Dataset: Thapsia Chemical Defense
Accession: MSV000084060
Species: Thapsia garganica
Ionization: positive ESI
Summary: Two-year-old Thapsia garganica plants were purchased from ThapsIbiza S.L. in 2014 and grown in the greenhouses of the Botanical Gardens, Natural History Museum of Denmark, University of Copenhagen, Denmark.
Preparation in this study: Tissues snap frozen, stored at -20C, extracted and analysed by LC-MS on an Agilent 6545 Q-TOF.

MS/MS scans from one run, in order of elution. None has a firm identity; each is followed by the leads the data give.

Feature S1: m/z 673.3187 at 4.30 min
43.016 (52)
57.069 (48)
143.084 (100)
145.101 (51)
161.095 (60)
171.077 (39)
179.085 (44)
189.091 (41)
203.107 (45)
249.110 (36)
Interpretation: Tentative composition C36H49O12+. A better scan would help confirm this. Estimated probability 0.71.
Assigned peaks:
249.110: C14H17O4+
203.107: C13H15O2+
189.091: C12H13O2+
179.085: C14H11+
161.095: C11H13O+
145.101: C11H13+
143.084: C11H11+
57.069: C4H9+
Structure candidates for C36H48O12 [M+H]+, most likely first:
C=CCC1=CC2(OC)C(=O)C(OC)(OC)C1CC2CC1=CC2(OC)C(=O)C(OC)(OC)C1C1C(OC)(OC)C(=O)C(OC)=CC12CC=C, p=30%
none of these, p=70%

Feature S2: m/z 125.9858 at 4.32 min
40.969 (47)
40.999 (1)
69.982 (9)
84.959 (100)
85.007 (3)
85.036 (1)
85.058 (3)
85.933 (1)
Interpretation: Likely inorganic or metal-containing ion. Estimated probability 0.80.

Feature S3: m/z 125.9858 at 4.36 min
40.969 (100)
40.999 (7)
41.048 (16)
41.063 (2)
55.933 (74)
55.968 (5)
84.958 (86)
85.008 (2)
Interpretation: Likely inorganic or metal-containing ion. Estimated probability 0.80.

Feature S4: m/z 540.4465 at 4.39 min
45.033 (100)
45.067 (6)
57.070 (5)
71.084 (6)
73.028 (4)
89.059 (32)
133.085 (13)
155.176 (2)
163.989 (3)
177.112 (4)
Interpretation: C28H62NO8+; most likely C28H58O8 as [M+NH4]+. No structure assigned. Likely class: Organooxygen compounds. Estimated probability 0.82.
Assigned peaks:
71.084: C5H11+
57.070: C4H9+
45.033: C2H5O+
Structure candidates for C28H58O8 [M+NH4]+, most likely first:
CCCCCCCCCCCCCCOCCOCCOCCOCCOCCOCCOCCO, p=48%
none of these, p=52%

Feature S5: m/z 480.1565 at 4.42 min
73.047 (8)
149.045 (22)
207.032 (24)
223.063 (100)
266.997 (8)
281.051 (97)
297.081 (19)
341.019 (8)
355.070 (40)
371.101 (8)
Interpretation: Formula: undetermined. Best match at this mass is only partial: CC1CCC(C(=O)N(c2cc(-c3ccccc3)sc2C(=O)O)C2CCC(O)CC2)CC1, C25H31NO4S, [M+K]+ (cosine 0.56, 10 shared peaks).

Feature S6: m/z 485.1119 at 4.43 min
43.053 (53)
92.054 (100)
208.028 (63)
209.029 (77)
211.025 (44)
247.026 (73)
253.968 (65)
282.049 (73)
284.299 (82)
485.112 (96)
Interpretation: Tentative composition C23H21F3N2NaO3S+. Another ion of the same compound would help confirm this. Estimated probability 0.82.
Assigned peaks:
485.112: C23H21F3N2NaO3S+ (precursor)
282.049: C15H8F3NNa+
209.029: C8H5F3N2Na+
43.053: C3H7+

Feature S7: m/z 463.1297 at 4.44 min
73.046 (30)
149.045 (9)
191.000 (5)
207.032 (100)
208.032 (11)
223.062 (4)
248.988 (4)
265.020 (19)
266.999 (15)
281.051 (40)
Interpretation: Likely siloxane background ion. Estimated probability 0.95.

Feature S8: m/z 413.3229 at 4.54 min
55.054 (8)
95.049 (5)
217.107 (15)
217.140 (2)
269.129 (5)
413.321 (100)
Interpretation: Tentative composition C22H46NaO5+. A better scan would help confirm this.
